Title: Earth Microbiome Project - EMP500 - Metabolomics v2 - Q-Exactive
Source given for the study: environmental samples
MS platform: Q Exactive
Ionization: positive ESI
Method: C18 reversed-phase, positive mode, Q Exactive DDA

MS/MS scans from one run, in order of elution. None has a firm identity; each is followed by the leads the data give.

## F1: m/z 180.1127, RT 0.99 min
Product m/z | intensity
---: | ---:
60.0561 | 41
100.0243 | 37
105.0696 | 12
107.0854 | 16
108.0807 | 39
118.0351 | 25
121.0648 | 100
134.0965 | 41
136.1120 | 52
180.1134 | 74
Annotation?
Ion formula probably C9H14N3O+. May be an in-source fragment.
Fragment ions: 180.1134: C9H14N3O+ precursor; 121.0648: C8H9O+ (CH5N3 lost); 108.0807: C7H10N+ (C2H4N2O lost); 107.0854: C8H11+ (CH3N3O lost); 105.0696: C8H9+ (CH5N3O lost)

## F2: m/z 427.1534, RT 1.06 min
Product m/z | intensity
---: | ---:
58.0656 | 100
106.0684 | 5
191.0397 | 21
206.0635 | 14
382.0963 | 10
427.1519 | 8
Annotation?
Ion formula probably C19H27N2O7S+.
Fragment ions: 427.1519: C19H27N2O7S+ precursor; 382.0963: C17H20NO7S+ (C2H7N lost); 206.0635: C11H12NOS+; 191.0397: C10H9NOS+•; 106.0684: C4H12NS+; 58.0656: C3H8N+

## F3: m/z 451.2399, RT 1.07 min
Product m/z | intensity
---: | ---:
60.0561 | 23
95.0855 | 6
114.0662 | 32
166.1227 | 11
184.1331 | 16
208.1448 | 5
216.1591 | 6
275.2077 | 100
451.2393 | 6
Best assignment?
Losses from the precursor: C6H8O6 to 275.2077. Low-mass fragments fit 166.1227 C10H16NO+, 114.0662 C4H8N3O+, 95.0855 C7H11+. Candidate ion formulas, none certain: C18H35N4O9+ (98% of fragment height).

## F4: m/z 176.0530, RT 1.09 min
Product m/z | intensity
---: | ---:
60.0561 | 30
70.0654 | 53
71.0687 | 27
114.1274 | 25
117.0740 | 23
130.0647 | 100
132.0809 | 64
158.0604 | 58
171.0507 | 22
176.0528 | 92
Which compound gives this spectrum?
Low-mass fragments fit 130.0647 C9H8N+. Often a marker: 130.0647 (indole methylene); isomers are possible.

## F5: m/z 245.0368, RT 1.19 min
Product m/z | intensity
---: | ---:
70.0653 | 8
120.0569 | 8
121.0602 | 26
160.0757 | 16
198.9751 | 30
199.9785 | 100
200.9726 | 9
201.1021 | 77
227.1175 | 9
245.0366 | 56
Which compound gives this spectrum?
Ion formula probably C10H15BrNO+. What was isolated is the M+1 isotope of that ion.

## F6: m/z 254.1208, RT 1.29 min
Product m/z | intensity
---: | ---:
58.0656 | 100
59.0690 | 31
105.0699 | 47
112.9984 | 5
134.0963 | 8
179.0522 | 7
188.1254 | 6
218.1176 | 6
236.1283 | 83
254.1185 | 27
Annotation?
Low-mass fragments fit 134.0963 C9H12N+, 105.0699 C8H9+, 58.0656 C3H8N+.

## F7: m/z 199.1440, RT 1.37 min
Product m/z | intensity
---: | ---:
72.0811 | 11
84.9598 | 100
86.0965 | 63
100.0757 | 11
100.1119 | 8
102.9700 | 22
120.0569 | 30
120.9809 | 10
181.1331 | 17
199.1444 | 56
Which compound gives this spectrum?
Ion formula C10H19N2O2+; adduct and structure open.
Chance of each structure: 3,6-Diisopropylpiperazine-2,5-dione, CC(C)C1NC(=O)C(C(C)C)NC1=O as [M+H]+ (20%); Valylvaline, CC(C)C(N)C(=O)NC(C(=O)O)C(C)C as [M+H-H2O]+ (6%); 3-propan-2-yl-6-propylpiperazine-2,5-dione, CCCC1NC(=O)C(C(C)C)NC1=O as [M+H]+ (4%); not listed (70%)
Fragment ions: 199.1444: C10H19N2O2+ precursor; 181.1331: C10H17N2O+ (H2O lost); 120.0569: C8H8O+•; 100.1119: C6H14N+ (C4H5NO2 lost); 100.0757: C5H10NO+ (C5H9NO lost); 86.0965: C5H12N+; 72.0811: C4H10N+

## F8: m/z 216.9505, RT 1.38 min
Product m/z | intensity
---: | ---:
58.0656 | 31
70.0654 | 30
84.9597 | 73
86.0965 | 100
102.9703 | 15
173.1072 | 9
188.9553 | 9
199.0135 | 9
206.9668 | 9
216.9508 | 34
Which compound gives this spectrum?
No annotation.

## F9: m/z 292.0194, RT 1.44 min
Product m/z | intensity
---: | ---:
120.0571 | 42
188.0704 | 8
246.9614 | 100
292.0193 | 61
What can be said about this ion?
Losses from the precursor: C2H7N to 246.9614. Candidate ion formulas, none certain: C14H11ClNO2S+ (74% of fragment height); C7H12NNaO8P+ (64% of fragment height). The first would be C14H10ClNO2S as [M+H]+.

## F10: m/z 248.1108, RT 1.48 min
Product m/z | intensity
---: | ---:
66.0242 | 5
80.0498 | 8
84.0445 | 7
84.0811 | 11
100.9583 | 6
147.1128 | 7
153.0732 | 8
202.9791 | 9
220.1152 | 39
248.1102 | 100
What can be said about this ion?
Losses from the precursor: CO to 220.1152. Candidate ion formulas, none certain: C14H18NOS+ (64% of fragment height). The first would be C14H17NOS as [M+H]+. Under C14H18NOS+: peaks explained: 220.1152 C13H18NS+, 153.0732 C9H13S+, 84.0811 C5H10N+, 84.0445 C4H6NO+, 80.0498 C5H6N+.

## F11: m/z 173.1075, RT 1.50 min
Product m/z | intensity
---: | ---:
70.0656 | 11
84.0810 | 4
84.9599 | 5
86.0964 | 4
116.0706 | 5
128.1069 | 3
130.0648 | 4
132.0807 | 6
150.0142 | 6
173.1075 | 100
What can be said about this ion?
Ion formula probably C11H13N2+.

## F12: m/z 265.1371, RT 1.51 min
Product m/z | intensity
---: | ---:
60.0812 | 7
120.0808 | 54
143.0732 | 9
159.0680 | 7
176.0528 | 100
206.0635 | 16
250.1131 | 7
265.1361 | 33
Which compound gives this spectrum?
Losses from the precursor: C3H9N to 206.0635. Candidate ion formulas, none certain: C14H21N2OS+ (90% of fragment height). The first would be C14H20N2OS as [M+H]+. Under C14H21N2OS+: peaks explained: 206.0635 C11H12NOS+, 176.0528 C10H10NS+, 120.0808 C8H10N+, 60.0812 C3H10N+.

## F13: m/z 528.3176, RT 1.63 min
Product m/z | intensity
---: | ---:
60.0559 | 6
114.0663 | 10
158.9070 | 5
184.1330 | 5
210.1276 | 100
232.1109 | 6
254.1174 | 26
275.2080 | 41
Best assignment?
Low-mass fragments fit 114.0663 C4H8N3O+. Candidate ion formulas, none certain: C28H42N5O5+ (82% of fragment height).

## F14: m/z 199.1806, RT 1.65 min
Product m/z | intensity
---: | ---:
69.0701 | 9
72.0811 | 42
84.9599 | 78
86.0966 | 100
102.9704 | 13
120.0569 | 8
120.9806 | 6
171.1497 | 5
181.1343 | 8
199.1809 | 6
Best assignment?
Ion formula C11H23N2O+; adduct and structure open. This scan alone may not settle the call.
Fragment ions: 199.1809: C11H23N2O+ precursor; 171.1497: C9H19N2O+ (C2H4 lost); 86.0966: C5H12N+; 72.0811: C4H10N+; 69.0701: C5H9+

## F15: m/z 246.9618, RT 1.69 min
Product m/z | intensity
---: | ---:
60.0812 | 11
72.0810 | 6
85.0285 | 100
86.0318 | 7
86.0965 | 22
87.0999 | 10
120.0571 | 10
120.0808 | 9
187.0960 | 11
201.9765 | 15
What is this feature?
No confident match or formula.
